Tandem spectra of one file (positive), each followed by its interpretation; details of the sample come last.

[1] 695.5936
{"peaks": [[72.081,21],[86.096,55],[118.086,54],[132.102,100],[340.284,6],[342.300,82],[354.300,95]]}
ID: By mass alone: 118.086 C5H12NO2+, 86.096 C5H12N+, 72.081 C4H10N+. Commonly read as 86.096 (leucine or isoleucine immonium), though other structures fit. Candidate ion formulas, none certain: C41H79N2O6+ 0.31. Observed at 15.2 min.

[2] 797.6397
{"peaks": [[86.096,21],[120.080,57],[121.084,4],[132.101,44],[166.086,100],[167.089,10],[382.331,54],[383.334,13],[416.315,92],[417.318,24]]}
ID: By mass alone: 120.080 C8H10N+, 86.096 C5H12N+. Commonly read as 120.080 (phenylalanine immonium), 86.096 (leucine or isoleucine immonium), though other structures fit. Observed at 16.4 min.

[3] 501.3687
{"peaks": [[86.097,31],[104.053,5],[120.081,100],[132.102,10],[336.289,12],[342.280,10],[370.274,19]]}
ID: Ion C30H49N2O4+, likely [M+H]+ of C30H48N2O4; structure open. Observed at 15.7 min.
Chance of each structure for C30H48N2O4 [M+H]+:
- CCCCCC=CCCCCCCCC(=O)NC(Cc1ccccc1)C(=O)NC(C(=O)O)C(C)CC (in silico): 5%
- CCCCCC=CCCCCCCCC(=O)NC(C(=O)NC(Cc1ccccc1)C(=O)O)C(C)CC (in silico): 4%
- CCCCCC=CCCCCCCCC(=O)NC(CC(C)C)C(=O)NC(Cc1ccccc1)C(=O)O (in silico): 3%
- something else: 88%
Assigned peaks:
- m/z 370.274 C24H36NO2+
- m/z 342.280 C23H36NO+
- m/z 336.289 C21H38NO2+
- m/z 132.102 C6H14NO2+
- m/z 120.081 C8H10N+
- m/z 86.097 C5H12N+

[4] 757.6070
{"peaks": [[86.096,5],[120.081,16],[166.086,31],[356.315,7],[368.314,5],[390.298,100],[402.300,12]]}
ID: Ion formula probably C44H82N2NaO6+. Another ion of the same compound would help confirm this. Observed at 15.9 min.
Assigned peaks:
- m/z 356.315 C21H42NO3+
- m/z 166.086 C9H12NO2+
- m/z 120.081 C8H10N+
- m/z 86.096 C5H12N+

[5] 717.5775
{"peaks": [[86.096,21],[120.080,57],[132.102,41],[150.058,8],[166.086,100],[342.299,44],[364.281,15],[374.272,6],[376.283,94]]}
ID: By mass alone: 120.080 C8H10N+, 86.096 C5H12N+. Commonly read as 120.080 (phenylalanine immonium), 86.096 (leucine or isoleucine immonium), though other structures fit. Observed at 15.3 min.

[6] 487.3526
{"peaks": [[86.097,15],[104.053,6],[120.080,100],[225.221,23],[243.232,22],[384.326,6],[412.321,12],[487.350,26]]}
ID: Ion C29H47N2O4+, likely [M+H]+ of C29H46N2O4; structure open. Observed at 16.1 min.
Chance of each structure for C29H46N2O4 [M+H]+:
- CCCCCCCCC=CCCCCCCCC(=O)NC(Cc1ccccc1)C(=O)NCC(=O)O (in silico): 12%
- CCCCCCCCC=CCCCCCCCC(=O)NCC(=O)NC(Cc1ccccc1)C(=O)O (in silico): 4%
- something else: 84%
Assigned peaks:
- m/z 487.350 C29H47N2O4+ (precursor)
- m/z 412.321 C27H42NO2+ (C2H5NO2 lost)
- m/z 384.326 C26H42NO+
- m/z 243.232 C15H31O2+
- m/z 225.221 C15H29O+
- m/z 120.080 C8H10N+
- m/z 86.097 C5H12N+

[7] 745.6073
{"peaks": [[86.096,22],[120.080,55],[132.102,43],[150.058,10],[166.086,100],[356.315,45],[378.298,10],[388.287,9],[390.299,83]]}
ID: By mass alone: 120.080 C8H10N+, 86.096 C5H12N+. Commonly read as 120.080 (phenylalanine immonium), 86.096 (leucine or isoleucine immonium), though other structures fit. Observed at 16.0 min.

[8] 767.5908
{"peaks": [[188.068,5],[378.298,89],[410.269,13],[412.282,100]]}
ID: A weak lead: PS O-34:0, C40H80NO9P, [M+NH4]+. Observed at 16.0 min.
Assigned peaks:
- m/z 412.282 C19H43NO6P+
- m/z 410.269 C26H36NO3+
- m/z 188.068 C4H15NO5P+

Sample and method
Sample origin: Pseudoalteromonas
MS platform: impact II
Study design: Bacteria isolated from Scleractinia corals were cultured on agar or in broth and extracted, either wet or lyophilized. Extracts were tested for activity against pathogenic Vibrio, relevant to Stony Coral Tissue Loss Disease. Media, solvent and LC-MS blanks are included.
Strain: Cnat-2-18
Extract: Lyophilized
Medium: agar
Dataset: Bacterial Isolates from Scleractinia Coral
